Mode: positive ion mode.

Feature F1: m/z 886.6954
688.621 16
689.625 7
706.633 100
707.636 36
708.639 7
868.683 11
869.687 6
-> Likely the lipid HexCer 44:2;O5 (C50H95NO11, [M+H]+). RT = 939 s.
Peaks:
  868.683 C50H94NO10+
  706.633 C44H84NO5+
  688.621 C44H82NO4+

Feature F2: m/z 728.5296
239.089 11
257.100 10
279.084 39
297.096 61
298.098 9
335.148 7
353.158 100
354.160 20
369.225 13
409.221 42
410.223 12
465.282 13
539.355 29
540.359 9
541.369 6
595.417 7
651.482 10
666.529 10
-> Tentative formulas, best first: C40H75NO8P+ (100% of fragment height). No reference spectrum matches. RT = 964 s

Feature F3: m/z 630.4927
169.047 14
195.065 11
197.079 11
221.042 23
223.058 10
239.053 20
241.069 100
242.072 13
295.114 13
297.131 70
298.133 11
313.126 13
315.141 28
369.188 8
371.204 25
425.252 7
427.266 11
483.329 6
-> Likely formula C35H64O8 ([M+NH4]+, ion C35H68NO8+). RT = 955 s.
Peaks:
  313.126 C15H21O7+
  297.131 C15H21O6+
  241.069 C11H13O6+
  239.053 C11H11O6+
  223.058 C11H11O5+
  221.042 C11H9O5+
  197.079 C10H13O4+
  195.065 C10H11O4+
  169.047 C8H9O4+

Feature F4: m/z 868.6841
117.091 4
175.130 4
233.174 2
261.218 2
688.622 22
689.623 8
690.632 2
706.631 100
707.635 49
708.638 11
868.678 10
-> Tentative composition C50H94NO10+. Another ion of the same compound would help confirm this. RT = 936 s.
Peaks:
  868.678 precursor
  706.631 C44H84NO5+
  688.622 C44H82NO4+
  117.091 C6H13O2+

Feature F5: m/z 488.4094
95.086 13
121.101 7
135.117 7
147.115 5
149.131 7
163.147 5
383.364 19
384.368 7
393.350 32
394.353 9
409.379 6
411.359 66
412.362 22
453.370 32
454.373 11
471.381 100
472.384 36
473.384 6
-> Likely formula C31H50O3 ([M+NH4]+, ion C31H54NO3+). RT = 950 s.
Peaks:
  471.381 C31H51O3+
  453.370 C31H49O2+
  411.359 C29H47O+
  409.379 C30H49+
  393.350 C29H45+
  383.364 C28H47+
  163.147 C12H19+
  149.131 C11H17+
  135.117 C10H15+
  121.101 C9H13+
  95.086 C7H11+

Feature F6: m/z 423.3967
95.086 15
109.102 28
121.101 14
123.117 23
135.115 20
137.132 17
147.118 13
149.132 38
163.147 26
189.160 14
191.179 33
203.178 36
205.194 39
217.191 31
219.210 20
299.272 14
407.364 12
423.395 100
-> Tentative composition C31H51+. A better scan would help confirm this. RT = 951 s.
Peaks:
  423.395 precursor
  407.364 C30H47+
  299.272 C22H35+
  219.210 C16H27+
  205.194 C15H25+
  203.178 C15H23+
  191.179 C14H23+
  163.147 C12H19+
  149.132 C11H17+
  147.118 C11H15+
  137.132 C10H17+
  135.115 C10H15+
  123.117 C9H15+
  121.101 C9H13+
  109.102 C8H13+
  95.086 C7H11+

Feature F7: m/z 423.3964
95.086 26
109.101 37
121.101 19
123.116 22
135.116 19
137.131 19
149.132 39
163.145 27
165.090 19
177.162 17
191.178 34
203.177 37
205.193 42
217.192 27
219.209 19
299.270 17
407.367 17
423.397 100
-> Tentative composition C31H51+. A better scan would help confirm this. RT = 953 s.
Peaks:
  423.397 precursor
  407.367 C30H47+
  299.270 C22H35+
  219.209 C16H27+
  217.192 C16H25+
  205.193 C15H25+
  203.177 C15H23+
  191.178 C14H23+
  177.162 C13H21+
  149.132 C11H17+
  137.131 C10H17+
  135.116 C10H15+
  123.116 C9H15+
  121.101 C9H13+
  109.101 C8H13+
  95.086 C7H11+

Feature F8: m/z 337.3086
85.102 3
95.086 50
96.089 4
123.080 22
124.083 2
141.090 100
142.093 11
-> Tentative composition C22H41O2+. Another ion of the same compound would help confirm this. RT = 949 s.
Peaks:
  141.090 C8H13O2+
  123.080 C8H11O+
  95.086 C7H11+

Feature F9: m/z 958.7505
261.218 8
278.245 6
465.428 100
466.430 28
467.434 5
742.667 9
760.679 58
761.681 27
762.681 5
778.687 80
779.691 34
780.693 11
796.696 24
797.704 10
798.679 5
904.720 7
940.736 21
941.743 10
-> Neutral losses: H2O to 940.736, C6H10O5 to 796.696, C6H12O6 to 778.687. Formula: undetermined. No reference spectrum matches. RT = 941 s

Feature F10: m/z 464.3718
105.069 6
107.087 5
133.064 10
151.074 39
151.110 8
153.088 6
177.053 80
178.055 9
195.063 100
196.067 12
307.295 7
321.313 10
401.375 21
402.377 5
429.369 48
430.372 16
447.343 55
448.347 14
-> Likely formula C28H46O4 ([M+NH4]+, ion C28H50NO4+). RT = 937 s.
Peaks:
  447.343 C28H47O4+
  321.313 C22H41O+
  307.295 C21H39O+
  195.063 C10H11O4+
  177.053 C10H9O3+
  151.110 C10H15O+
  151.074 C9H11O2+
  133.064 C9H9O+
  105.069 C8H9+

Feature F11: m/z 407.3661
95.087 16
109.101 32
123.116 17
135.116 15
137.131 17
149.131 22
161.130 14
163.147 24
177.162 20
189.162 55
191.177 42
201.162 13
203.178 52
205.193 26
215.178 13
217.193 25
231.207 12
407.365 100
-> The ion is C30H47+. A better scan would help confirm this. RT = 959 s.
Peaks:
  407.365 precursor
  217.193 C16H25+
  215.178 C16H23+
  205.193 C15H25+
  203.178 C15H23+
  201.162 C15H21+
  191.177 C14H23+
  189.162 C14H21+
  177.162 C13H21+
  163.147 C12H19+
  149.131 C11H17+
  137.131 C10H17+
  135.116 C10H15+
  123.116 C9H15+
  109.101 C8H13+
  95.087 C7H11+

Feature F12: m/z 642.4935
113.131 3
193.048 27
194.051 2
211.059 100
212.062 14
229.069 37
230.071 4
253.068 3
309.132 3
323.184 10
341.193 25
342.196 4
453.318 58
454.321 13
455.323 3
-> Likely formula C36H64O8 ([M+NH4]+, ion C36H68NO8+). RT = 967 s.
Peaks:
  453.318 C26H45O6+
  323.184 C18H27O5+
  229.069 C10H13O6+
  211.059 C10H11O5+
  193.048 C10H9O4+

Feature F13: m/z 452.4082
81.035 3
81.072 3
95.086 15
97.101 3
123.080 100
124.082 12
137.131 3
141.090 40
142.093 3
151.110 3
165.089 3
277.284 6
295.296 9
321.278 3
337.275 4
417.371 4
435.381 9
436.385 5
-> Likely formula C28H50O3 ([M+NH4]+, ion C28H54NO3+). RT = 964 s.
Peaks:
  435.381 C28H51O3+
  417.371 C28H49O2+
  337.275 C21H37O3+
  295.296 C20H39O+
  141.090 C8H13O2+
  123.080 C8H11O+
  95.086 C7H11+

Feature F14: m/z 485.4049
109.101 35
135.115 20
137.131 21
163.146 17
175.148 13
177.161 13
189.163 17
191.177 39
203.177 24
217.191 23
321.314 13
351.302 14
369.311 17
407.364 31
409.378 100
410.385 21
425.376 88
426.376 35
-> Tentative composition C32H53O3+. A better scan would help confirm this. RT = 939 s.
Peaks:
  425.376 C30H49O+
  409.378 C30H49+
  407.364 C30H47+
  369.311 C26H41O+
  351.302 C26H39+
  321.314 C22H41O+
  203.177 C15H23+
  191.177 C14H23+
  189.163 C14H21+
  175.148 C13H19+
  163.146 C12H19+
  137.131 C10H17+
  135.115 C10H15+
  109.101 C8H13+

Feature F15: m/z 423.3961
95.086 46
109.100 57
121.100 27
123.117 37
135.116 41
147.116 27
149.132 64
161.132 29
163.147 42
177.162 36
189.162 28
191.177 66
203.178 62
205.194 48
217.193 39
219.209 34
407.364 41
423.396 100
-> Tentative composition C31H51+. RT = 948 s.
Peaks:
  423.396 precursor
  407.364 C30H47+
  219.209 C16H27+
  217.193 C16H25+
  205.194 C15H25+
  203.178 C15H23+
  191.177 C14H23+
  189.162 C14H21+
  177.162 C13H21+
  163.147 C12H19+
  161.132 C12H17+
  149.132 C11H17+
  147.116 C11H15+
  135.116 C10H15+
  123.117 C9H15+
  121.100 C9H13+
  109.100 C8H13+
  95.086 C7H11+

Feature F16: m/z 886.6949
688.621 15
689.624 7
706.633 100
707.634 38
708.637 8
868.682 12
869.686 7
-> Likely the lipid HexCer 44:2;O5 (C50H95NO11, [M+H]+). RT = 937 s.
Peaks:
  868.682 C50H94NO10+
  706.633 C44H84NO5+
  688.621 C44H82NO4+

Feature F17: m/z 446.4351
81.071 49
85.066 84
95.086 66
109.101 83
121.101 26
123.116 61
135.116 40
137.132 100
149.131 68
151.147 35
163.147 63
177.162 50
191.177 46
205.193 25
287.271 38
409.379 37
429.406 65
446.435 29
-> Likely formula C30H52O ([M+NH4]+, ion C30H56NO+). RT = 955 s.
Peaks:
  446.435 precursor
  429.406 C30H53O+
  287.271 C21H35+
  205.193 C15H25+
  191.177 C14H23+
  177.162 C13H21+
  163.147 C12H19+
  151.147 C11H19+
  149.131 C11H17+
  137.132 C10H17+
  135.116 C10H15+
  123.116 C9H15+
  121.101 C9H13+
  109.101 C8H13+
  95.086 C7H11+
  85.066 C5H9O+
  81.071 C6H9+

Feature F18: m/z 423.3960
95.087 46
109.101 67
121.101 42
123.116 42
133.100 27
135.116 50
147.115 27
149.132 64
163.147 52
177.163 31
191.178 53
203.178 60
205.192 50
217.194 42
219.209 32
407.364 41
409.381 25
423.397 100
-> Tentative composition C31H51+. RT = 947 s.
Peaks:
  423.397 precursor
  409.381 C30H49+
  407.364 C30H47+
  219.209 C16H27+
  217.194 C16H25+
  205.192 C15H25+
  203.178 C15H23+
  191.178 C14H23+
  177.163 C13H21+
  163.147 C12H19+
  149.132 C11H17+
  147.115 C11H15+
  135.116 C10H15+
  133.100 C10H13+
  123.116 C9H15+
  121.101 C9H13+
  109.101 C8H13+
  95.087 C7H11+

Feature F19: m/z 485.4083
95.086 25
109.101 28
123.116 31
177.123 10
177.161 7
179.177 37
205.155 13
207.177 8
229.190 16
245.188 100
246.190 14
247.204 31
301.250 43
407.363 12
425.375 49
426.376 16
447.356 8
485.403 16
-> Neutral losses: C6H6 to 407.363. By mass alone: 109.101 C8H13+, 95.086 C7H11+. Formula: undetermined. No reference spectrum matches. RT = 936 s

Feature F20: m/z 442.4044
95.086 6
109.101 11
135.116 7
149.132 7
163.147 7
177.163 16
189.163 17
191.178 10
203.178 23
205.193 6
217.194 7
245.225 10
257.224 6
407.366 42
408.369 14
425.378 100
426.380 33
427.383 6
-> Tentative composition C30H52NO+. Another ion of the same compound would help confirm this. RT = 960 s.
Peaks:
  425.378 C30H49O+
  407.366 C30H47+
  257.224 C19H29+
  245.225 C18H29+
  217.194 C16H25+
  205.193 C15H25+
  203.178 C15H23+
  191.178 C14H23+
  189.163 C14H21+
  177.163 C13H21+
  163.147 C12H19+
  149.132 C11H17+
  135.116 C10H15+
  109.101 C8H13+
  95.086 C7H11+

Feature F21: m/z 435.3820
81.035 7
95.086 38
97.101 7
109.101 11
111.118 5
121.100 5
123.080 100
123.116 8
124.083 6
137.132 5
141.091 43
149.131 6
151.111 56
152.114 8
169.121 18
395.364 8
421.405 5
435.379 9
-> The ion is C28H51O3+. A better scan would help confirm this. RT = 955 s.
Peaks:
  435.379 precursor
  169.121 C10H17O2+
  151.111 C10H15O+
  149.131 C11H17+
  141.091 C8H13O2+
  137.132 C10H17+
  123.116 C9H15+
  123.080 C8H11O+
  121.100 C9H13+
  111.118 C8H15+
  109.101 C8H13+
  97.101 C7H13+
  95.086 C7H11+
  81.035 C5H5O+

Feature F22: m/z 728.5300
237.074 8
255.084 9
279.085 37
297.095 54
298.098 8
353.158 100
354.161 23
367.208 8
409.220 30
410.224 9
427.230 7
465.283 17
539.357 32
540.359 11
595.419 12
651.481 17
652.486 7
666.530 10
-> Tentative formulas, best first: C40H75NO8P+ (100% of fragment height). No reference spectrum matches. RT = 966 s

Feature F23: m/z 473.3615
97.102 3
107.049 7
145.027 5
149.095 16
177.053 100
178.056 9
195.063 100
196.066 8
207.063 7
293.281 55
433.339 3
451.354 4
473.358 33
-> Likely formula C30H48O4 ([M+H]+, ion C30H49O4+). RT = 944 s.
Peaks:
  473.358 precursor
  293.281 C20H37O+
  207.063 C11H11O4+
  195.063 C10H11O4+
  177.053 C10H9O3+
  149.095 C10H13O+
  145.027 C9H5O2+
  107.049 C7H7O+
Structure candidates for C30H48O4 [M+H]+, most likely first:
  COc1cc(C=CC(=O)OCC=C(C)CCCC(C)CCCC(C)CCCC(C)C)ccc1O (in silico) (0.16)
  CCCCCCCCC=CCCCCCCCCCCOC(=O)C=Cc1ccc(O)c(OC)c1 (0.16)
  not listed (0.68)

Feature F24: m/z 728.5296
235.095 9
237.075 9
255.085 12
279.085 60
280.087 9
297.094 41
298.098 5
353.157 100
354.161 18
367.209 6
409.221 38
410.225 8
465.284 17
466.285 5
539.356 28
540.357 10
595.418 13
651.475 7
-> Tentative formulas, best first: C40H75NO8P+ (100% of fragment height). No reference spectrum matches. RT = 958 s

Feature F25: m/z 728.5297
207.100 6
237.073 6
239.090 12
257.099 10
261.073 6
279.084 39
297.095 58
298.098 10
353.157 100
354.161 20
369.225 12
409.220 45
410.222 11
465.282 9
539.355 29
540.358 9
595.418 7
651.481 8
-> Tentative formulas, best first: C40H75NO8P+ (100% of fragment height). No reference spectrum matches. RT = 962 s

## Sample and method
Species: Euphorbia milii
Acquired on: Maxis II q-TOF
Preparation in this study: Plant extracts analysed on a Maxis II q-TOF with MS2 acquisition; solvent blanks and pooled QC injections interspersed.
Material: stem
Study: Various plant parts
